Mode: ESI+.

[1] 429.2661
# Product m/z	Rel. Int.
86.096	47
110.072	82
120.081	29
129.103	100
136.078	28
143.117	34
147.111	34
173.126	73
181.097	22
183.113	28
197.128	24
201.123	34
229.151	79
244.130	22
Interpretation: Tentative composition C20H37N4O6+. This scan alone may not settle the call. Retention time: 3.2 min.

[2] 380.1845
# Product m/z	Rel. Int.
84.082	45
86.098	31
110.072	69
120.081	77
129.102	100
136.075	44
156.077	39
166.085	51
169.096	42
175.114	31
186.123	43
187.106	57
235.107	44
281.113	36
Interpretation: Small ions: 120.081 C8H10N+. No formula scored well. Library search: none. Retention time: 3.2 min.

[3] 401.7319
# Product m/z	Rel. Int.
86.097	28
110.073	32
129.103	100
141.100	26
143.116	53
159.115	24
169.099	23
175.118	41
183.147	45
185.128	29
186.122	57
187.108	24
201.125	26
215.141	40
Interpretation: Small ions: 129.103 C6H13N2O+. No formula scored well. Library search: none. Retention time: 3.2 min.

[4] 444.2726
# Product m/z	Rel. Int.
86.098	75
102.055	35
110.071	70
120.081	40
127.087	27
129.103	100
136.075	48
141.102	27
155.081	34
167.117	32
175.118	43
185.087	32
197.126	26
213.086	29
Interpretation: Small ions: 129.103 C6H13N2O+, 127.087 C6H11N2O+, 120.081 C8H10N+, 102.055 C4H8NO2+. No formula scored well. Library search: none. Retention time: 3.2 min.

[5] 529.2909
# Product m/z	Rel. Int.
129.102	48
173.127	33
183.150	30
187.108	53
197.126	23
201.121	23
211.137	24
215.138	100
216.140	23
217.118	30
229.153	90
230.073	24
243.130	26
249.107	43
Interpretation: No formula scored well. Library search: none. Retention time: 3.2 min.

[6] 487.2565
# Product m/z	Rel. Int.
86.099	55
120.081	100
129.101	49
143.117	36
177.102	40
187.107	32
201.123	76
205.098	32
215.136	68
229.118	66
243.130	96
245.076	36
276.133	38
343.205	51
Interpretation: Small ions: 120.081 C8H10N+. No formula scored well. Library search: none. Retention time: 3.2 min.

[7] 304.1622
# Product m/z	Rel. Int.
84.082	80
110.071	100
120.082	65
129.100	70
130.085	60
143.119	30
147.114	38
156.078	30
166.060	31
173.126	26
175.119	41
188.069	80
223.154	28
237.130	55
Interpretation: Tentative composition C16H22N3O3+. This scan alone may not settle the call. Retention time: 3.2 min.

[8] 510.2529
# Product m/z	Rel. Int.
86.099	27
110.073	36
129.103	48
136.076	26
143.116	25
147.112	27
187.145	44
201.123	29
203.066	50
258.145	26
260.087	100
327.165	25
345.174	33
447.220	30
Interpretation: Small ions: 136.076 C8H10NO+. No formula scored well. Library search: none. Retention time: 3.3 min.

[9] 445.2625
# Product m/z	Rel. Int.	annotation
84.043	28
84.083	28
86.098	73
110.070	45
129.103	59	C6H13N2O+
136.075	40	C8H10NO+
169.132	30
175.120	35
183.111	35
187.106	100
197.125	35	C5H17N4O4+
201.124	63	C9H17N2O3+
215.139	69	C10H19N2O3+
229.117	46	C10H17N2O4+
Interpretation: Likely formula C20H36N4O7 ([M+H]+, ion C20H37N4O7+). This scan alone may not settle the call. Retention time: 3.3 min.

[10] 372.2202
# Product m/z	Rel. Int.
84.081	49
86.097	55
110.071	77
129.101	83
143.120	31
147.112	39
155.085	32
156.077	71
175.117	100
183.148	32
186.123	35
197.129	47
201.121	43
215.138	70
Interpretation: Small ions: 156.077 C6H10N3O2+, 155.085 C12H11+, 147.112 C6H15N2O2+, 110.071 C5H8N3+, 86.097 C5H12N+, 84.081 C5H10N+. No formula scored well. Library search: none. Retention time: 3.3 min.

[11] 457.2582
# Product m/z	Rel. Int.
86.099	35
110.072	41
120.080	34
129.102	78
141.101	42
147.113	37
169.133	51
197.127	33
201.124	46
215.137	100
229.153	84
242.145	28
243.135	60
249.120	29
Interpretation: Small ions: 147.113 C6H15N2O2+, 129.102 C6H13N2O+, 120.080 C8H10N+. No formula scored well. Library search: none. Retention time: 3.3 min.

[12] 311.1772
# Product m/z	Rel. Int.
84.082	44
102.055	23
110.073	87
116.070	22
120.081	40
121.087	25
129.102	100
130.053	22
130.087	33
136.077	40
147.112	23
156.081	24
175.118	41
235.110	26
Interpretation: Small ions: 156.081 C11H10N+, 120.081 C8H10N+, 116.070 C5H10NO2+, 102.055 C4H8NO2+, 84.082 C5H10N+. Candidate ion formulas, none certain: C16H27N2O2S+ (50% of fragment height). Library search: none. Retention time: 3.3 min.

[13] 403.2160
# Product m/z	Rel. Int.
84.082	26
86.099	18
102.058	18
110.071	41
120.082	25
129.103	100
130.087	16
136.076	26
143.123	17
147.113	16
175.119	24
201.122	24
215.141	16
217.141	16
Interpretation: Small ions: 147.113 C6H15N2O2+, 136.076 C8H10NO+, 130.087 C6H12NO2+, 110.071 C5H8N3+, 84.082 C5H10N+. No formula scored well. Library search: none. Retention time: 3.3 min.

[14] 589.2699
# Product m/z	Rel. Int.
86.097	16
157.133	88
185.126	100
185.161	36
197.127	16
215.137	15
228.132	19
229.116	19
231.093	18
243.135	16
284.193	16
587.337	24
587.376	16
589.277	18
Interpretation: Small ions: 86.097 C5H12N+. No formula scored well. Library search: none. Retention time: 3.4 min.

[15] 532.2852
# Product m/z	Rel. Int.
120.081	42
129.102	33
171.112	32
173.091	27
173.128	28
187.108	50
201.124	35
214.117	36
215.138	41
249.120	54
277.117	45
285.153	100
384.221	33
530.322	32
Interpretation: Small ions: 129.102 C6H13N2O+, 120.081 C8H10N+. No formula scored well. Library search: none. Retention time: 3.4 min.

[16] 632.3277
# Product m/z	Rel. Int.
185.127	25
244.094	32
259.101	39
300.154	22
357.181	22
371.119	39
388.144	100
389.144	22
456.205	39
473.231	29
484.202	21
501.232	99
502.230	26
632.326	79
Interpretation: No formula scored well. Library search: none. Retention time: 3.4 min.

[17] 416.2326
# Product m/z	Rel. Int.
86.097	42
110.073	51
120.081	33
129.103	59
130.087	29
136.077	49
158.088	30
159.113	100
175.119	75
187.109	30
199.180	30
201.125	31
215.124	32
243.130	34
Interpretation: Small ions: 130.087 C6H12NO2+, 129.103 C6H13N2O+, 120.081 C8H10N+, 86.097 C5H12N+. No formula scored well. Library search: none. Retention time: 3.4 min.

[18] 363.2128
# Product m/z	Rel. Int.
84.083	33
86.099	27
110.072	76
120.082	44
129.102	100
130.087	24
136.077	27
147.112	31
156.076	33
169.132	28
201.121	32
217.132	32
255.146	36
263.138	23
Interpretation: Small ions: 156.076 C6H10N3O2+, 147.112 C6H15N2O2+, 130.087 C6H12NO2+, 129.102 C6H13N2O+. No formula scored well. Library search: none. Retention time: 3.4 min.

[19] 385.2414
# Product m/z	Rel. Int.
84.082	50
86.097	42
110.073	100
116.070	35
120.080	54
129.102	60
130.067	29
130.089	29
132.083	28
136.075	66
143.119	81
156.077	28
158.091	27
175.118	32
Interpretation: Small ions: 143.119 C7H15N2O+, 129.102 C6H13N2O+, 116.070 C5H10NO2+, 86.097 C5H12N+. No formula scored well. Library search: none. Retention time: 3.4 min.

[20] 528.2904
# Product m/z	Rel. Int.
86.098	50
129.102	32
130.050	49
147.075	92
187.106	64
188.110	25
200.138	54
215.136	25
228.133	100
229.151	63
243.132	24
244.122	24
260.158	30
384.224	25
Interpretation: Small ions: 130.050 C5H8NO3+. No formula scored well. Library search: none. Retention time: 3.4 min.

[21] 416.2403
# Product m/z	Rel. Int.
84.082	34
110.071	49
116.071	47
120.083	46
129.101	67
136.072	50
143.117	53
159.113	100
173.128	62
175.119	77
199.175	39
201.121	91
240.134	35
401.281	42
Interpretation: Small ions: 159.113 C7H15N2O2+, 116.071 C5H10NO2+, 110.071 C5H8N3+. No formula scored well. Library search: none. Retention time: 3.4 min.

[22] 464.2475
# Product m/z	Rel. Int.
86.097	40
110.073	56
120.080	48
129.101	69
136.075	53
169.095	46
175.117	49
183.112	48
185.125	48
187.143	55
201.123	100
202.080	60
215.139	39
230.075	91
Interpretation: Small ions: 86.097 C5H12N+. No formula scored well. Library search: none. Retention time: 3.4 min.

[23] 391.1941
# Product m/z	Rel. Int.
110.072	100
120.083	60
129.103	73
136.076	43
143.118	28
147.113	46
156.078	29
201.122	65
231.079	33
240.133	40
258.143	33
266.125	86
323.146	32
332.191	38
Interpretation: Small ions: 147.113 C6H15N2O2+, 143.118 C7H15N2O+, 136.076 C8H10NO+, 129.103 C6H13N2O+. No formula scored well. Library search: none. Retention time: 3.4 min.

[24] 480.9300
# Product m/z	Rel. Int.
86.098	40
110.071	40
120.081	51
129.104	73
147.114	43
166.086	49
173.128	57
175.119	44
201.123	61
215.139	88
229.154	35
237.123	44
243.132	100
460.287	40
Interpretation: Small ions: 120.081 C8H10N+. No formula scored well. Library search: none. Retention time: 3.5 min.

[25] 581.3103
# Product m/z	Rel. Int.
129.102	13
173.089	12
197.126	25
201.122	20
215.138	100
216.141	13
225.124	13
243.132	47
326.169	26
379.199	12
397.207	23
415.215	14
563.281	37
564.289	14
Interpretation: No formula scored well. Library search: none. Retention time: 3.5 min.

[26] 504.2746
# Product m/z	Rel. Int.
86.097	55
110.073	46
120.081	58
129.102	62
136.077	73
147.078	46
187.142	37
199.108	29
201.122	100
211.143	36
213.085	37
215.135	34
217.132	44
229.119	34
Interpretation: Small ions: 129.102 C6H13N2O+, 120.081 C8H10N+, 86.097 C5H12N+. No formula scored well. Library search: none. Retention time: 3.5 min.

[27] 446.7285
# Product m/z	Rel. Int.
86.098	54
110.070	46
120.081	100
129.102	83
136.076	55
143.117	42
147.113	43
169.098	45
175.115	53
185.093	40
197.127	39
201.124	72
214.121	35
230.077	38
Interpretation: Small ions: 147.113 C6H15N2O2+, 136.076 C8H10NO+, 120.081 C8H10N+. No formula scored well. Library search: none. Retention time: 3.5 min.

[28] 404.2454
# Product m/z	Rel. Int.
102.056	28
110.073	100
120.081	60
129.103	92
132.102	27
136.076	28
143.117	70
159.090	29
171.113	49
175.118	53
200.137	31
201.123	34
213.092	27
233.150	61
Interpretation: Small ions: 136.076 C8H10NO+, 132.102 C6H14NO2+, 120.081 C8H10N+. No formula scored well. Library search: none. Retention time: 3.5 min.

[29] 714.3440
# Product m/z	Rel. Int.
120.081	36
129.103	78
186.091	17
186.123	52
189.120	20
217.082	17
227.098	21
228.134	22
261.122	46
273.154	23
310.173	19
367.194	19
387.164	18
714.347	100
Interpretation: Small ions: 129.103 C6H13N2O+, 120.081 C8H10N+. No formula scored well. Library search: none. Retention time: 3.6 min.

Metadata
Organism: Mus musculus
Acquired on: maXis 4G
Preparation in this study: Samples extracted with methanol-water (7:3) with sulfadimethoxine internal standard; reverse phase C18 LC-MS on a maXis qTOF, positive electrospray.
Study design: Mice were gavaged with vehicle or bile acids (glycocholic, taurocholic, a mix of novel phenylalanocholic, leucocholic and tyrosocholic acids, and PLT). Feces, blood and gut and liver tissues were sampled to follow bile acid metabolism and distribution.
Material: jejunum
Treatment: vehicle
Extract: methanol-water (7:3)
Project: Bile acids gavage experiment
